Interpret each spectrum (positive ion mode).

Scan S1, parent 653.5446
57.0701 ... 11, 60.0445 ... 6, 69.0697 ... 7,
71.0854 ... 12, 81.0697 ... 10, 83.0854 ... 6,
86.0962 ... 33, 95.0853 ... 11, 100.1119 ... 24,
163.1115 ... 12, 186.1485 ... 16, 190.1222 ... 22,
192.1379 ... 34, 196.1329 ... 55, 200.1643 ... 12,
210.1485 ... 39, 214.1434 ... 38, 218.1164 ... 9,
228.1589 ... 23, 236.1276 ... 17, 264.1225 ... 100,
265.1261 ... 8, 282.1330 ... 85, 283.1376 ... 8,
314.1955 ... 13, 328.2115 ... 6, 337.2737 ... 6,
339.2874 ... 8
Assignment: Low-mass fragments fit 163.1115 C11H15O+, 100.1119 C6H14N+, 95.0853 C7H11+, 86.0962 C5H12N+, 83.0854 C6H11+, 81.0697 C6H9+, 71.0854 C5H11+, 69.0697 C5H9+, 60.0445 C2H6NO+, 57.0701 C4H9+. Tentative formulas, best first: C38H73N2O6+, score 0.48. Elutes at 627 s.

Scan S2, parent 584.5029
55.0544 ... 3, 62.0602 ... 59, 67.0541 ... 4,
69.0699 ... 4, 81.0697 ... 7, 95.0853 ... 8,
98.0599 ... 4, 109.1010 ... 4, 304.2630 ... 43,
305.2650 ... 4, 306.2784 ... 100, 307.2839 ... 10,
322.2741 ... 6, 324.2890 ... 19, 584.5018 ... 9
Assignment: Likely formula C38H65NO3 ([M+H]+, ion C38H66NO3+). Elutes at 628 s.
Peaks:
m/z 584.5018 C38H66NO3+ precursor
m/z 324.2890 C20H38NO2+
m/z 322.2741 C20H36NO2+
m/z 306.2784 C20H36NO+
m/z 304.2630 C20H34NO+
m/z 98.0599 C5H8NO+
m/z 95.0853 C7H11+
m/z 81.0697 C6H9+
m/z 62.0602 C2H8NO+
Possible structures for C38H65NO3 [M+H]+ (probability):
CCC=CCC=CCC=CCCCCCCCC(=O)OCCNC(=O)CCCCCCCC=CCC=CCCCCC (in silico), p=10%
CCC=CCC=CCC=CCCCCCCCC(=O)N(CCO)C(=O)CCCCCCCC=CCC=CCCCCC (in silico), p=5%
other, p=85%

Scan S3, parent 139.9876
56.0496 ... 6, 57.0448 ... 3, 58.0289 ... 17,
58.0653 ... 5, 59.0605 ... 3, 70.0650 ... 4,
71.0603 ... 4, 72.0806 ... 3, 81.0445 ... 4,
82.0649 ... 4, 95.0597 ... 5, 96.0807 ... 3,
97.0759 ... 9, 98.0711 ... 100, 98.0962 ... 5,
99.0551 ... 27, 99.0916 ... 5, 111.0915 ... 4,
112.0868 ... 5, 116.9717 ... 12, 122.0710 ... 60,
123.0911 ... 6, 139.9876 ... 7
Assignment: No annotation. Elutes at 628 s.

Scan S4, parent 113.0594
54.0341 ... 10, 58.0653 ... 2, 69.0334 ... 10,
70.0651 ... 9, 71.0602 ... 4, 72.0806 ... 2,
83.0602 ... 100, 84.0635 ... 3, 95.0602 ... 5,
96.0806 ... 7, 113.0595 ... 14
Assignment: Composition C6H9O2+; not identified further. May be an in-source fragment. Much of the strong signal is not assigned to this ion. Elutes at 629 s.

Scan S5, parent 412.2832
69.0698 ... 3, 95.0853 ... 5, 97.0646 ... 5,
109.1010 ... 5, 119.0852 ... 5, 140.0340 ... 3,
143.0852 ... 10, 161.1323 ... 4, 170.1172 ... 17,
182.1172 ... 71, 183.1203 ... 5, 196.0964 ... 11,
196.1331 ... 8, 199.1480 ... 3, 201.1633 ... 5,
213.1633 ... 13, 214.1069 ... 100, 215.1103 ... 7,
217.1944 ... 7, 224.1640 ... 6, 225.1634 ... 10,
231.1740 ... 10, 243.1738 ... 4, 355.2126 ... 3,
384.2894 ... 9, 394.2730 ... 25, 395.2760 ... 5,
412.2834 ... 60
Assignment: Composition C26H38NO3+; not identified further. Elutes at 631 s.
Peaks:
m/z 412.2834 C26H38NO3+ precursor
m/z 394.2730 C26H36NO2+ (loss of H2O)
m/z 384.2894 C25H38NO2+ (loss of CO)
m/z 243.1738 C17H23O+ (loss of C9H15NO2)
m/z 231.1740 C16H23O+ (loss of C10H15NO2)
m/z 225.1634 C17H21+ (loss of C9H17NO3)
m/z 224.1640 C13H22NO2+ (loss of C13H16O)
m/z 217.1944 C16H25+ (loss of C10H13NO3)
m/z 213.1633 C16H21+ (loss of C10H17NO3)
m/z 201.1633 C15H21+
m/z 196.1331 C11H18NO2+
m/z 196.0964 C10H14NO3+
m/z 182.1172 C10H16NO2+
m/z 170.1172 C9H16NO2+
m/z 161.1323 C12H17+
m/z 143.0852 C11H11+
m/z 119.0852 C9H11+
m/z 109.1010 C8H13+
m/z 97.0646 C6H9O+
m/z 95.0853 C7H11+

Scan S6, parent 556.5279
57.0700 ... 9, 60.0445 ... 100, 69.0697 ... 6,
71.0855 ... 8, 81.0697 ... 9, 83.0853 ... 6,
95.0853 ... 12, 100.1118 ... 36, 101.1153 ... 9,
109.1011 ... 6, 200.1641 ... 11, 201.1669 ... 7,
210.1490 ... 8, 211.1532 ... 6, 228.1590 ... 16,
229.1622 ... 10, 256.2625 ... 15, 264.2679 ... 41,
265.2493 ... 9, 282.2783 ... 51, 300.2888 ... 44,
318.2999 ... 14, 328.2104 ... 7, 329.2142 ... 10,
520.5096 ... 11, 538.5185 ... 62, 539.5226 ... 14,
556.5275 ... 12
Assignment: A weak lead: Cer 34:0;O3, C34H69NO4, [M+H]+. Elutes at 631 s.
Peaks:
m/z 556.5275 C34H70NO4+ precursor
m/z 538.5185 C34H68NO3+ (loss of H2O)
m/z 520.5096 C34H66NO2+ (loss of 2 H2O)
m/z 318.2999 C18H40NO3+
m/z 300.2888 C18H38NO2+
m/z 282.2783 C18H36NO+
m/z 264.2679 C18H34N+
m/z 256.2625 C16H34NO+
m/z 228.1590 C12H22NO3+
m/z 210.1490 C12H20NO2+
m/z 200.1641 C11H22NO2+
m/z 109.1011 C8H13+
m/z 100.1118 C6H14N+
m/z 95.0853 C7H11+
m/z 83.0853 C6H11+
m/z 81.0697 C6H9+
m/z 71.0855 C5H11+
m/z 69.0697 C5H9+
m/z 60.0445 C2H6NO+
m/z 57.0700 C4H9+

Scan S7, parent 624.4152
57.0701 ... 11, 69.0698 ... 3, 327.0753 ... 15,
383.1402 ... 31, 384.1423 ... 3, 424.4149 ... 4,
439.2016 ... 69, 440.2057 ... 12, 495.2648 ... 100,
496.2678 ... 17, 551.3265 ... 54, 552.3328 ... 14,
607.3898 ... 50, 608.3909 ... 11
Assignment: Tentative composition C38H59NO4P+. Elutes at 632 s.
Peaks:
m/z 607.3898 C38H56O4P+ (loss of NH3)
m/z 551.3265 C34H48O4P+ (loss of C4H11N)
m/z 495.2648 C30H40O4P+ (loss of C8H19N)
m/z 439.2016 C26H32O4P+ (loss of C12H27N)
m/z 383.1402 C22H24O4P+
m/z 57.0701 C4H9+
Possible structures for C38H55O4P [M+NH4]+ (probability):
CC(C)(C)c1ccc(OP(=O)(Oc2ccc(C(C)(C)C)cc2C(C)(C)C)Oc2ccc(C(C)(C)C)cc2C(C)(C)C)cc1 (in silico), p=17%
other, p=83%

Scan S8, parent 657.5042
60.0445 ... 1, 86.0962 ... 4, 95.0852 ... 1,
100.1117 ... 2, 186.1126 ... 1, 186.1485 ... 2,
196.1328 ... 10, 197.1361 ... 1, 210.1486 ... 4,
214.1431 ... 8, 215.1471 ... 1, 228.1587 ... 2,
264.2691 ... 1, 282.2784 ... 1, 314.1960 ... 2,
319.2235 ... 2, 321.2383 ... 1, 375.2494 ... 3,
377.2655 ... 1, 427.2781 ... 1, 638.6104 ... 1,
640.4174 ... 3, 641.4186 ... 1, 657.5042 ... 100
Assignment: Low-mass fragments fit 100.1117 C6H14N+, 95.0852 C7H11+, 86.0962 C5H12N+, 60.0445 C2H6NO+. Elutes at 632 s.

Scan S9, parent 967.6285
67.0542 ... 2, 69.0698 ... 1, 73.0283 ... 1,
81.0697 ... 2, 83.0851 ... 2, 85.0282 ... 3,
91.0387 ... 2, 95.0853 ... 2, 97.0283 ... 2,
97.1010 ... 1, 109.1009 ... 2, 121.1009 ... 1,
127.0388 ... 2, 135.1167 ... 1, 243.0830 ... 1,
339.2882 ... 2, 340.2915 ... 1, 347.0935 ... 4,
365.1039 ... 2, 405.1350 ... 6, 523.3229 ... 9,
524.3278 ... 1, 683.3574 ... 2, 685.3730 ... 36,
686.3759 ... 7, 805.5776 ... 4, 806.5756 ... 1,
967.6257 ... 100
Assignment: Losses from the precursor: C6H10O5 to 805.5776. Low-mass fragments fit 97.0283 C5H5O2+, 95.0853 C7H11+, 91.0387 C3H7O3+, 85.0282 C4H5O2+, 81.0697 C6H9+, 67.0542 C5H7+. Elutes at 633 s.

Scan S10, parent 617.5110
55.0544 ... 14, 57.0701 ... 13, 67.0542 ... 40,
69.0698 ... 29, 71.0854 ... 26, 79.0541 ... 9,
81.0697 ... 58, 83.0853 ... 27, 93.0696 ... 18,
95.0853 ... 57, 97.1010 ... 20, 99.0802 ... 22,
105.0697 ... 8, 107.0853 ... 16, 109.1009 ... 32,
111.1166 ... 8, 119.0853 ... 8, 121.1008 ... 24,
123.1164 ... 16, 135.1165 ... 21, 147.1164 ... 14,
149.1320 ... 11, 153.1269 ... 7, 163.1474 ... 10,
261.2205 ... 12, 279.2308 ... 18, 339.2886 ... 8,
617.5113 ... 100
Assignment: Tentative composition C39H69O5+. Elutes at 636 s.
Peaks:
m/z 617.5113 C39H69O5+ precursor
m/z 339.2886 C21H39O3+
m/z 279.2308 C18H31O2+
m/z 261.2205 C18H29O+
m/z 163.1474 C12H19+
m/z 153.1269 C10H17O+
m/z 149.1320 C11H17+
m/z 147.1164 C11H15+
m/z 135.1165 C10H15+
m/z 123.1164 C9H15+
m/z 121.1008 C9H13+
m/z 119.0853 C9H11+
m/z 111.1166 C8H15+
m/z 109.1009 C8H13+
m/z 107.0853 C8H11+
m/z 105.0697 C8H9+
m/z 99.0802 C6H11O+
m/z 97.1010 C7H13+
m/z 95.0853 C7H11+
m/z 93.0696 C7H9+
m/z 83.0853 C6H11+
m/z 81.0697 C6H9+
m/z 79.0541 C6H7+
m/z 71.0854 C5H11+
m/z 69.0698 C5H9+
m/z 67.0542 C5H7+
m/z 57.0701 C4H9+
m/z 55.0544 C4H7+

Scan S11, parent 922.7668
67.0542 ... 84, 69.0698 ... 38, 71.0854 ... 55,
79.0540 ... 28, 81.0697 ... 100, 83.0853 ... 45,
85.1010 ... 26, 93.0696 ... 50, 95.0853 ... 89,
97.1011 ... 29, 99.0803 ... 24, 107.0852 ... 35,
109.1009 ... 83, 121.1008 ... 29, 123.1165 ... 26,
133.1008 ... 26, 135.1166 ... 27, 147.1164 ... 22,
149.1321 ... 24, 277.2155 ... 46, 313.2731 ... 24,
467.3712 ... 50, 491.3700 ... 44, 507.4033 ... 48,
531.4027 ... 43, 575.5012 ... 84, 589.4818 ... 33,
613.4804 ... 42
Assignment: Tentative composition C55H104NO9+. Elutes at 636 s.
Peaks:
m/z 589.4818 C37H65O5+
m/z 575.5012 C37H67O4+
m/z 507.4033 C31H55O5+
m/z 491.3700 C30H51O5+
m/z 467.3712 C28H51O5+
m/z 313.2731 C19H37O3+
m/z 277.2155 C18H29O2+
m/z 149.1321 C11H17+
m/z 147.1164 C11H15+
m/z 135.1166 C10H15+
m/z 133.1008 C10H13+
m/z 123.1165 C9H15+
m/z 121.1008 C9H13+
m/z 109.1009 C8H13+
m/z 107.0852 C8H11+
m/z 99.0803 C6H11O+
m/z 97.1011 C7H13+
m/z 95.0853 C7H11+
m/z 93.0696 C7H9+
m/z 85.1010 C6H13+
m/z 83.0853 C6H11+
m/z 81.0697 C6H9+
m/z 79.0540 C6H7+
m/z 71.0854 C5H11+
m/z 69.0698 C5H9+
m/z 67.0542 C5H7+

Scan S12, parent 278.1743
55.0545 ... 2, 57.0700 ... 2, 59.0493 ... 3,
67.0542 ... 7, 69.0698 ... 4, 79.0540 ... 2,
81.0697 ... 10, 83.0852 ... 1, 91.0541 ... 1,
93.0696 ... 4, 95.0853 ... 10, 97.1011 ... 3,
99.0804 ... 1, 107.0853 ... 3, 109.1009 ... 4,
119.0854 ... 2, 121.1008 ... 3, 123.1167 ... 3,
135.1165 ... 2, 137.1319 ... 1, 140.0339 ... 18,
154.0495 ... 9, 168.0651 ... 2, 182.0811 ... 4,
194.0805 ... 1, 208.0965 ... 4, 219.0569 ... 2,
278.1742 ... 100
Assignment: Likely formula C16H23NO3 ([M+H]+, ion C16H24NO3+). Elutes at 637 s.
Peaks:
m/z 278.1742 C16H24NO3+ precursor
m/z 208.0965 C11H14NO3+ (loss of C5H10)
m/z 194.0805 C10H12NO3+ (loss of C6H12)
m/z 182.0811 C9H12NO3+ (loss of C7H12)
m/z 168.0651 C8H10NO3+ (loss of C8H14)
m/z 154.0495 C7H8NO3+ (loss of C9H16)
m/z 140.0339 C6H6NO3+ (loss of C10H18)
m/z 137.1319 C10H17+ (loss of C6H7NO3)
m/z 135.1165 C10H15+ (loss of C6H9NO3)
m/z 123.1167 C9H15+ (loss of C7H9NO3)
m/z 121.1008 C9H13+ (loss of C7H11NO3)
m/z 119.0854 C9H11+ (loss of C7H13NO3)
m/z 109.1009 C8H13+ (loss of C8H11NO3)
m/z 107.0853 C8H11+ (loss of C8H13NO3)
m/z 99.0804 C6H11O+ (loss of C10H13NO2)
m/z 97.1011 C7H13+ (loss of C9H11NO3)
m/z 95.0853 C7H11+ (loss of C9H13NO3)
m/z 93.0696 C7H9+ (loss of C9H15NO3)
m/z 91.0541 C7H7+ (loss of C9H17NO3)
m/z 83.0852 C6H11+ (loss of C10H13NO3)
m/z 81.0697 C6H9+ (loss of C10H15NO3)
m/z 79.0540 C6H7+ (loss of C10H17NO3)
m/z 69.0698 C5H9+
m/z 67.0542 C5H7+
m/z 59.0493 C3H7O+
m/z 57.0700 C4H9+
m/z 55.0545 C4H7+
Possible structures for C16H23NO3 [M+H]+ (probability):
Cordypyridone B, C=CC1(C)CC(C)CC(C)C1c1c(O)ccn(O)c1=O, p=33%
CC1CC(C)C2c3c(ccn(O)c3=O)OC(C)C2(C)C1, p=16%
C=CCC1CC(C)CC(C)C1c1c(O)ccn(O)c1=O, p=12%
Hypocrellutin A, CC1CC(C)C2c3c(ccn(O)c3=O)OC(C)(C1)C2C, p=10%
other, p=29%

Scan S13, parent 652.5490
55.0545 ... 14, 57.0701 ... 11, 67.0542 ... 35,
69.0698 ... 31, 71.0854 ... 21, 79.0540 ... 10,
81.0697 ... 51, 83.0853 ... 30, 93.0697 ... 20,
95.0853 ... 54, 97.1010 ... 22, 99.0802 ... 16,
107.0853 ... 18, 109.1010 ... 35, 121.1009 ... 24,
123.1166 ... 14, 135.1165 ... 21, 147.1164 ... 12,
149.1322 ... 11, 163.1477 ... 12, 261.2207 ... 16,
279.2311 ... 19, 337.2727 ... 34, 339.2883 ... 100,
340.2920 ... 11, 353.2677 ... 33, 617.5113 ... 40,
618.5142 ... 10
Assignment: Tentative composition C39H74NO6+. Elutes at 638 s.
Peaks:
m/z 617.5113 C39H69O5+ (loss of H2O + NH3)
m/z 353.2677 C21H37O4+
m/z 339.2883 C21H39O3+
m/z 337.2727 C21H37O3+
m/z 279.2311 C18H31O2+
m/z 261.2207 C18H29O+
m/z 163.1477 C12H19+
m/z 149.1322 C11H17+
m/z 147.1164 C11H15+
m/z 135.1165 C10H15+
m/z 123.1166 C9H15+
m/z 121.1009 C9H13+
m/z 109.1010 C8H13+
m/z 107.0853 C8H11+
m/z 99.0802 C6H11O+
m/z 97.1010 C7H13+
m/z 95.0853 C7H11+
m/z 93.0697 C7H9+
m/z 83.0853 C6H11+
m/z 81.0697 C6H9+
m/z 79.0540 C6H7+
m/z 71.0854 C5H11+
m/z 69.0698 C5H9+
m/z 67.0542 C5H7+
m/z 57.0701 C4H9+
m/z 55.0545 C4H7+

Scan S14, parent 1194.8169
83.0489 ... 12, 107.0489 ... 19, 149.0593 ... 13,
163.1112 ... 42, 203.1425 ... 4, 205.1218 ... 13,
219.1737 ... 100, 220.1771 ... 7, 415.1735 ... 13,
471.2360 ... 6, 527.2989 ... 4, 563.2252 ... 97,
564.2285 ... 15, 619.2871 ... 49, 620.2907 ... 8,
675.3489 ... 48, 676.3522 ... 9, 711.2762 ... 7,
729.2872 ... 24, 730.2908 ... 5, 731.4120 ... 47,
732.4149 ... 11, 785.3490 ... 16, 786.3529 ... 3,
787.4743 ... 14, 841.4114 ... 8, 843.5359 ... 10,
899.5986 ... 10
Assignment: [M+NH4]+ of C73H108O12, probably Antioxidant 1010, CC(C)(C)c1cc(CCC(=O)OCC(COC(=O)CCc2cc(C(C)(C)C)c(O)c(C(C)(C)C)c2)(COC(=O)CCc2cc(C(C)(C)C)c(O)c(C(C)(C)C)c2)COC(=O)CCc2cc(C(C)(C)C)c(O)c(C(C)(C)C)c2)cc(C(C)(C)C)c1O. Elutes at 639 s.
Peaks:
m/z 899.5986 C56H83O9+
m/z 843.5359 C52H75O9+
m/z 841.4114 C49H61O12+
m/z 787.4743 C48H67O9+
m/z 785.3490 C45H53O12+
m/z 731.4120 C44H59O9+
m/z 729.2872 C41H45O12+
m/z 675.3489 C40H51O9+
m/z 471.2360 C27H35O7+
m/z 415.1735 C23H27O7+
m/z 219.1737 C15H23O+ from *Cc1cc(C(C)(C)C)c(O)c(C(C)(C)C)c1
m/z 205.1218 C13H17O2+
m/z 163.1112 C11H15O+
m/z 149.0593 C9H9O2+
m/z 107.0489 C7H7O+ hydroxybenzyl
m/z 83.0489 C5H7O+
Possible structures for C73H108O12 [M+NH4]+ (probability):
Antioxidant 1010, CC(C)(C)c1cc(CCC(=O)OCC(COC(=O)CCc2cc(C(C)(C)C)c(O)c(C(C)(C)C)c2)(COC(=O)CCc2cc(C(C)(C)C)c(O)c(C(C)(C)C)c2)COC(=O)CCc2cc(C(C)(C)C)c(O)c(C(C)(C)C)c2)cc(C(C)(C)C)c1O, p=84%
other, p=16%

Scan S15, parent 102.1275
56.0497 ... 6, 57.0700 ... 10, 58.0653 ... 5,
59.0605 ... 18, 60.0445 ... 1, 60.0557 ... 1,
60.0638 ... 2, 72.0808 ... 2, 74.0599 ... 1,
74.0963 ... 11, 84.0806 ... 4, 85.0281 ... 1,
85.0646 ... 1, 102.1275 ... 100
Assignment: Composition C6H16N+; not identified further. Elutes at 639 s.

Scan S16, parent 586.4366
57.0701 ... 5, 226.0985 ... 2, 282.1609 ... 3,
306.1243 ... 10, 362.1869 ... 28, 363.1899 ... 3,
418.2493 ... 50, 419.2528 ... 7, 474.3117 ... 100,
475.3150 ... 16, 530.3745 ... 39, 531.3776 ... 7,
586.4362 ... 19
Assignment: Likely formula C36H60NO3P ([M+H]+, ion C36H61NO3P+). Class: Benzene and substituted derivatives. Elutes at 640 s.
Peaks:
m/z 586.4362 C36H61NO3P+ precursor
m/z 530.3745 C32H53NO3P+ (loss of C4H8)
m/z 474.3117 C28H45NO3P+ (loss of C8H16)
m/z 418.2493 C24H37NO3P+ (loss of C12H24)
m/z 362.1869 C20H29NO3P+
m/z 306.1243 C16H21NO3P+
m/z 57.0701 C4H9+
Possible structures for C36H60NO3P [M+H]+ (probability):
CCCCN(CCCC)P(=O)(Oc1ccc(C(C)(C)C)cc1C(C)(C)C)Oc1ccc(C(C)(C)C)cc1C(C)(C)C (in silico), p=11%
CC(C)(C)c1cc(C(C)(C)C)c(OP(N)(=O)Oc2c(C(C)(C)C)cc(C(C)(C)C)cc2C(C)(C)C)c(C(C)(C)C)c1 (in silico), p=3%
other, p=86%

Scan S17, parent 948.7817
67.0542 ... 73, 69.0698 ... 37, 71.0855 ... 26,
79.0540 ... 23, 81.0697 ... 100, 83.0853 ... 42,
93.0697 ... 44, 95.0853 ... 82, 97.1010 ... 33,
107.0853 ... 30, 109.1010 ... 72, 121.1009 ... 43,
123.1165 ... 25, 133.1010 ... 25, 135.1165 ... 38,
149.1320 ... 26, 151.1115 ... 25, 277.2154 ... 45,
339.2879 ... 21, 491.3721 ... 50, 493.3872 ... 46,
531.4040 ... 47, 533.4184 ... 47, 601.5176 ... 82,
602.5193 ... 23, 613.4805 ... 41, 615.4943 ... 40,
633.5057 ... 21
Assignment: Tentative composition C57H106NO9+. Elutes at 642 s.
Peaks:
m/z 633.5057 C39H69O6+
m/z 601.5176 C39H69O4+
m/z 533.4184 C33H57O5+
m/z 531.4040 C33H55O5+
m/z 493.3872 C30H53O5+
m/z 491.3721 C30H51O5+
m/z 339.2879 C21H39O3+
m/z 277.2154 C18H29O2+
m/z 151.1115 C10H15O+
m/z 149.1320 C11H17+
m/z 135.1165 C10H15+
m/z 133.1010 C10H13+
m/z 123.1165 C9H15+
m/z 121.1009 C9H13+
m/z 109.1010 C8H13+
m/z 107.0853 C8H11+
m/z 97.1010 C7H13+
m/z 95.0853 C7H11+
m/z 93.0697 C7H9+
m/z 83.0853 C6H11+
m/z 81.0697 C6H9+
m/z 79.0540 C6H7+
m/z 71.0855 C5H11+
m/z 69.0698 C5H9+
m/z 67.0542 C5H7+

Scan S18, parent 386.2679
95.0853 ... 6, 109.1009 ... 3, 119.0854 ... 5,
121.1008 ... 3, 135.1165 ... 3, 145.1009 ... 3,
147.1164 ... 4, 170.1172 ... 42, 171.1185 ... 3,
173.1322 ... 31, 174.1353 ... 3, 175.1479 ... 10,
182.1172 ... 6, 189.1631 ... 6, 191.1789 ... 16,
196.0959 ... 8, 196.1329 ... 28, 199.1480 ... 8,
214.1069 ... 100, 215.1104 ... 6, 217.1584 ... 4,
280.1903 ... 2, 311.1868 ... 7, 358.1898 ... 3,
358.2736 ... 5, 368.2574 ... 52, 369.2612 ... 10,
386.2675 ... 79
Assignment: Likely formula C24H35NO3 ([M+H]+, ion C24H36NO3+). Elutes at 643 s.
Peaks:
m/z 386.2675 C24H36NO3+ precursor
m/z 368.2574 C24H34NO2+ (loss of H2O)
m/z 358.2736 C23H36NO2+ (loss of CO)
m/z 199.1480 C15H19+ (loss of C9H17NO3)
m/z 196.1329 C11H18NO2+ (loss of C13H18O)
m/z 196.0959 C10H14NO3+ (loss of C14H22)
m/z 191.1789 C14H23+ (loss of C10H13NO3)
m/z 189.1631 C14H21+ (loss of C10H15NO3)
m/z 182.1172 C10H16NO2+
m/z 175.1479 C13H19+
m/z 173.1322 C13H17+
m/z 170.1172 C9H16NO2+
m/z 147.1164 C11H15+
m/z 119.0854 C9H11+
m/z 95.0853 C7H11+

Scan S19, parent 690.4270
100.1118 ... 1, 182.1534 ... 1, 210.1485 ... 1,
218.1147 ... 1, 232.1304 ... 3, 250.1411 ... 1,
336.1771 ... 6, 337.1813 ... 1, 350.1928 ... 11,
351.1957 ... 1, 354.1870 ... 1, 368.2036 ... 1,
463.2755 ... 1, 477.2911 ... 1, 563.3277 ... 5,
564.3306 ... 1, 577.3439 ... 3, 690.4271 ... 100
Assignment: Likely formula C35H61N3O9 ([M+Na]+, ion C35H61N3NaO9+). Elutes at 644 s.
Peaks:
m/z 690.4271 C35H61N3NaO9+ precursor
m/z 577.3439 C29H50N2NaO8+ (loss of C6H11NO)
m/z 563.3277 C28H48N2NaO8+ (loss of C7H13NO)
m/z 477.2911 C24H42N2NaO6+
m/z 463.2755 C23H40N2NaO6+
m/z 250.1411 C12H21NNaO3+
m/z 232.1304 C12H19NNaO2+
m/z 218.1147 C11H17NNaO2+
m/z 210.1485 C12H20NO2+
m/z 182.1534 C11H20NO+
m/z 100.1118 C6H14N+
Possible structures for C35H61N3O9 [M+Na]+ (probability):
Enniatin A1, CCC(C)C1C(=O)OC(C(C)C)C(=O)N(C)C(C(C)CC)C(=O)OC(C(C)C)C(=O)N(C)C(C(C)C)C(=O)OC(C(C)C)C(=O)N1C, p=33%
CCC(C)C1OC(=O)C(C(C)C)N(C)C(=O)C(C(C)C)OC(=O)C(CC(C)C)N(C)C(=O)C(C(C)C)OC(=O)C(C(C)C)N(C)C1=O, p=8%
CCC(C)C1C(=O)OC(C(C)C)C(=O)N(C)C(CC(C)C)C(=O)OC(C(C)C)C(=O)N(C)C(C(C)C)C(=O)OC(C(C)C)C(=O)N1C, p=6%
Enniatin E, CCC(C)C1C(=O)OC(C(C)C)C(=O)N(C)C(C(C)C)C(=O)OC(C(C)C)C(=O)N(C)C(CC(C)C)C(=O)OC(C(C)C)C(=O)N1C, p=5%
other, p=48%

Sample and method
Organism or sample type: Alternaria
Mass spectrometer: Q Exactive
Material: fungal culture extract
Extract: ethyl acetate
Method: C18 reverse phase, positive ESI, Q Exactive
Time: 3 weeks
Dataset: Chemical and Genetic Fungal Diversity
Tags: LCMS, ALTERNARIA
